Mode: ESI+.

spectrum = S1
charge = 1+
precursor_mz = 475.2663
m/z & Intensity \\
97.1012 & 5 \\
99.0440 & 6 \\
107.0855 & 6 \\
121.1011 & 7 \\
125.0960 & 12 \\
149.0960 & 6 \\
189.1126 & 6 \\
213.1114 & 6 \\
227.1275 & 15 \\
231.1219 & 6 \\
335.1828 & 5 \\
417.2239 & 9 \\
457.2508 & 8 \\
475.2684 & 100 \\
By mass alone: 149.0960 C10H13O+, 107.0855 C8H11+, 99.0440 C5H7O2+, 97.1012 C7H13+. Ranked ion formulas (unconfirmed): C25H40NaO7+ (score 0.13, explains 76%). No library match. It comes off at 298 s.

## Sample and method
Source given for the study: built environment
Instrument: Q Exactive
Method: C18 positive ESI Q Exactive Plus
Extract: 50% ethanol
Dataset: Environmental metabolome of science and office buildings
